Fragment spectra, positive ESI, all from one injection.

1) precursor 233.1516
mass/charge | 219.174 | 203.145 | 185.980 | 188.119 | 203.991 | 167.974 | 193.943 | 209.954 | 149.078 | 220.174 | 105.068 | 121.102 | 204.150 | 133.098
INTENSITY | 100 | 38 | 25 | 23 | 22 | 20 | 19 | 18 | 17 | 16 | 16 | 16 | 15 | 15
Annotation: Small ions: 121.102 C9H13+. Observed at 333 s.

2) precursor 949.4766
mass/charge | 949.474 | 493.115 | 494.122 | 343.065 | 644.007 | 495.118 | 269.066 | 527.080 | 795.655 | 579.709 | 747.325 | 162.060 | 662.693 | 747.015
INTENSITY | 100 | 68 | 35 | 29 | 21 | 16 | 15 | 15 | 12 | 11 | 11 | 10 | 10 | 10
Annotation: Ion formula C47H74NaO18+; adduct and structure open. Observed at 337 s.

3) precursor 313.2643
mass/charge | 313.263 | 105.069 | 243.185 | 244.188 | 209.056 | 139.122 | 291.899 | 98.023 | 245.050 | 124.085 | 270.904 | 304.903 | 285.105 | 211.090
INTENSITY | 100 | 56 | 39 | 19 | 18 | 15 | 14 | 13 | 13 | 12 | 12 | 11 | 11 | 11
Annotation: Small ions: 139.122 C8H15N2+, 105.069 C8H9+, 98.023 C4H4NO2+. Observed at 341 s.

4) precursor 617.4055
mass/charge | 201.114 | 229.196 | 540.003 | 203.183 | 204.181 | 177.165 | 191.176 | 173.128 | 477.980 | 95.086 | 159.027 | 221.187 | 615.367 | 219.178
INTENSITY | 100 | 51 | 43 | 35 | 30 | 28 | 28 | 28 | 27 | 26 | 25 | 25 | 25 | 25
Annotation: Best ion formula, uncertain: C36H57O8+. A better scan would help confirm this. Some main peaks are unassigned, so the spectrum may be mixed. Observed at 349 s.

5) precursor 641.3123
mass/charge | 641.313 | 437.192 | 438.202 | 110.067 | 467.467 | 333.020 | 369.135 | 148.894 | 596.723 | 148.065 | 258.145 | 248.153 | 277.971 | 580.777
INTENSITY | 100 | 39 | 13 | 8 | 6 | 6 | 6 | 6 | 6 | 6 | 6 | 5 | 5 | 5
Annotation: Not annotated. Observed at 350 s.

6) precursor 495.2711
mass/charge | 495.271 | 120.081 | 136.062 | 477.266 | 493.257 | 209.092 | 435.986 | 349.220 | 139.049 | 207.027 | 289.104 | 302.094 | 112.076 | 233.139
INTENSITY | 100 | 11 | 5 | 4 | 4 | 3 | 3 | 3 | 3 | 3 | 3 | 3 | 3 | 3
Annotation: Small ions: 120.081 C8H10N+, 112.076 C6H10NO+. Often a marker: 120.081 (phenylalanine immonium); isomers are possible. Observed at 391 s.

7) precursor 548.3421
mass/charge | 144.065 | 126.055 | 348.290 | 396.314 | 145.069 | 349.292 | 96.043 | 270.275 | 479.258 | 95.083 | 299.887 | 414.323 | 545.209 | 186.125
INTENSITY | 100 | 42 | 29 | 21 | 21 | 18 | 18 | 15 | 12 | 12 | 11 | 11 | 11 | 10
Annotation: Best ion formula, uncertain: C27H50NO10+. Observed at 393 s.
Peaks: 126.055 = C6H8NO2+; 144.065 = C6H10NO3+; 348.290 = C22H38NO2+; 414.323 = C23H44NO5+

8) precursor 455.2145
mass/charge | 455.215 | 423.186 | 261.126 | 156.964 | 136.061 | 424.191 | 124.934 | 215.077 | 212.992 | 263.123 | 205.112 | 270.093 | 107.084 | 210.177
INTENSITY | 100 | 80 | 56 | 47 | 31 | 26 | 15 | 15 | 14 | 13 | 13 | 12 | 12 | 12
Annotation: Precursor loses CH4O to 423.186. Observed at 403 s.

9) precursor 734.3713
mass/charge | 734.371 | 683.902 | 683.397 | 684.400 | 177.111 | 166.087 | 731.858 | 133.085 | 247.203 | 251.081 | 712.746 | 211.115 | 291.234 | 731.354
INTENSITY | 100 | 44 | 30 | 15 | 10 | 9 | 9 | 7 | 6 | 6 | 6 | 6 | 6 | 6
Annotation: Not annotated. Observed at 413 s.

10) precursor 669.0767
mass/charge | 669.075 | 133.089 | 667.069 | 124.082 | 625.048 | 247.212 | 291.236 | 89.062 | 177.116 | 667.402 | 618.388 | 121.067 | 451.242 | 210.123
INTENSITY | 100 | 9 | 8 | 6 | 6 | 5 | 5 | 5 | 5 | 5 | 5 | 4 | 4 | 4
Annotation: Not annotated. Observed at 413 s.

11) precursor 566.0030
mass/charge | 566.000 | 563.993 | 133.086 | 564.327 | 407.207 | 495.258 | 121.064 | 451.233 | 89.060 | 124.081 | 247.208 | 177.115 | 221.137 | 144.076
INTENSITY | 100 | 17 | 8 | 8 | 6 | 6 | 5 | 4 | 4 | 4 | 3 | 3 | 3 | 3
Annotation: Small ions: 144.076 C5H10N3O2+, 133.086 C6H13O3+, 89.060 C4H9O2+. Often a marker: 133.086 (polyethylene glycol unit), 89.060 (polyethylene glycol unit); isomers are possible. Observed at 416 s.

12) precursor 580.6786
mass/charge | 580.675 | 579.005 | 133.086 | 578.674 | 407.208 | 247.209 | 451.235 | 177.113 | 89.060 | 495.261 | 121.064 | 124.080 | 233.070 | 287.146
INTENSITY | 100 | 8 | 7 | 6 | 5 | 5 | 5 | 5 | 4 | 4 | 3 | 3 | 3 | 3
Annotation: Small ions: 133.086 C6H13O3+, 89.060 C4H9O2+. Often a marker: 133.086 (polyethylene glycol unit), 89.060 (polyethylene glycol unit); isomers are possible. Observed at 417 s.

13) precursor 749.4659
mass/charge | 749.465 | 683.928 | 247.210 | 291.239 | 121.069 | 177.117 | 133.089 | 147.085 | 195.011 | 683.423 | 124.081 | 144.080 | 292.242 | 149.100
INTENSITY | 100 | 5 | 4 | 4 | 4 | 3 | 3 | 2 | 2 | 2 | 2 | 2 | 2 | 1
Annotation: Small ions: 144.080 C10H10N+. Observed at 420 s.

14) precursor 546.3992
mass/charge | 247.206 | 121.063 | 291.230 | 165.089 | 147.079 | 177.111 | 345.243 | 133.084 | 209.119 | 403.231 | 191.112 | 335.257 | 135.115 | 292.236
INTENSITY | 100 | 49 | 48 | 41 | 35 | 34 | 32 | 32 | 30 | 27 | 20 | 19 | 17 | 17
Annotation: Best ion formula, uncertain: C29H56NO8+. A better scan would help confirm this. Observed at 432 s.

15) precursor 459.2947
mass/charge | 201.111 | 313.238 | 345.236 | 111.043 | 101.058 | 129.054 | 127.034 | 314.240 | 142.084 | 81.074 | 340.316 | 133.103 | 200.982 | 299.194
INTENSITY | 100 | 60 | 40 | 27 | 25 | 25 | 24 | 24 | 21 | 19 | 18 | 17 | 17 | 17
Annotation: Precursor loses C6H10O4 to 313.238. Observed at 435 s.

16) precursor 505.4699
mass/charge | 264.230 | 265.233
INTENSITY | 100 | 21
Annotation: Best ion formula, uncertain: C30H62N2NaO2+. This ion alone may not settle the call. Observed at 439 s.
Peaks: 264.230 = C15H31NNaO+

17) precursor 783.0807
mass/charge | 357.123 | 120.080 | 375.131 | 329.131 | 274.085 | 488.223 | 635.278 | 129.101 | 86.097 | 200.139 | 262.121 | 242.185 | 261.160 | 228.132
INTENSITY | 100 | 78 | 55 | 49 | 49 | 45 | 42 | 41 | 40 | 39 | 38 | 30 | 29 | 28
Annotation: Small ions: 120.080 C8H10N+, 86.097 C5H12N+. Often a marker: 120.080 (phenylalanine immonium), 86.097 (leucine or isoleucine immonium); isomers are possible. Observed at 462 s.

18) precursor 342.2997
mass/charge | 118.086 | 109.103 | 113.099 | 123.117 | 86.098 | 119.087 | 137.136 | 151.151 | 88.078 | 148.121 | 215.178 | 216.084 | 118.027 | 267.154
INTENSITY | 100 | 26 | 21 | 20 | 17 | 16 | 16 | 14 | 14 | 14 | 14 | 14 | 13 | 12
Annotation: Best ion formula, uncertain: C20H40NO3+. Some main peaks are unassigned, so the spectrum may be mixed. Observed at 463 s.

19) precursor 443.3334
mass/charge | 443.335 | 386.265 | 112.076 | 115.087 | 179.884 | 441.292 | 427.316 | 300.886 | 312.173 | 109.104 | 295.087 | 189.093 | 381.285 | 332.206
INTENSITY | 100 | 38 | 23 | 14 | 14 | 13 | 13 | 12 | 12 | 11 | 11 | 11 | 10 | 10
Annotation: Small ions: 115.087 C5H11N2O+, 112.076 C6H10NO+. Observed at 467 s.

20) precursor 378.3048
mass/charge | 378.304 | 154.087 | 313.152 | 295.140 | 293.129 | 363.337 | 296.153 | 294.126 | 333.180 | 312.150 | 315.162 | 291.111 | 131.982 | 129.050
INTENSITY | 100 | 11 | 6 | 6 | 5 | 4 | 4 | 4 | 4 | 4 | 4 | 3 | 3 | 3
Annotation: No annotation. Observed at 479 s.

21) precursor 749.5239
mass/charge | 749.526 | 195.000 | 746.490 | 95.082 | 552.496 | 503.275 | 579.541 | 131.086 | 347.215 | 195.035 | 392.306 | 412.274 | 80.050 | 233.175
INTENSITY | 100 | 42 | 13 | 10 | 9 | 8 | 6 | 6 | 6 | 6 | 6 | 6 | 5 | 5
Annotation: Small ions: 131.086 C10H11+, 80.050 C5H6N+. Observed at 516 s.

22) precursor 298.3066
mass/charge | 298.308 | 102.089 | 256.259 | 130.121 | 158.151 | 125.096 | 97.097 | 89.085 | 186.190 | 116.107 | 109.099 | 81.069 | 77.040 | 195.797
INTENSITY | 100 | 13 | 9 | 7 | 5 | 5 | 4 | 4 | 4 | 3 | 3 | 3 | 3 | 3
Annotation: Precursor loses C3H6 to 256.259. Observed at 524 s.

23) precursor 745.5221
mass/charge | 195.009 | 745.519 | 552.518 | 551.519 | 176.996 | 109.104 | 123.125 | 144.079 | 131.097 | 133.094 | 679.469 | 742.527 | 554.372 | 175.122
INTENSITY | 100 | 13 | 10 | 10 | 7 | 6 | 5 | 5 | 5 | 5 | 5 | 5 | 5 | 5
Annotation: Best ion formula, uncertain: C40H75NO9P+. What was isolated is the M+1 isotope of that ion. Observed at 557 s.

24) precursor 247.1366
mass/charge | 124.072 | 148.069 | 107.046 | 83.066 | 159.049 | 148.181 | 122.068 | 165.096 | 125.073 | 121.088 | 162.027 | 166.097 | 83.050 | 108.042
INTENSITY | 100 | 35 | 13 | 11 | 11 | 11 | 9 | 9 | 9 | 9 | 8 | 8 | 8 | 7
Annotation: Possibly a dimer of the ion at 124.072. Small ions: 83.050 C5H7O+. Observed at 575 s.

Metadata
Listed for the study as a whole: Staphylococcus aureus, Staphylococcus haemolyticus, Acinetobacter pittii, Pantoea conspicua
MS platform: maXis
Study design: Bacterial isolates from the International Space Station were extracted with 50% methanol and profiled by C18 LC-MS/MS in positive mode. The study pairs metabolomic data with metagenomes of each isolate. Runs include isolate samples, solvent and resuspension buffer blanks.
Method: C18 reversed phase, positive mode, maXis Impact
Extract: 50% methanol
Material: bacterial isolate extract
Dataset: Metabolome vs Metagenome Project
Tags: Bacteria, ISS
Repository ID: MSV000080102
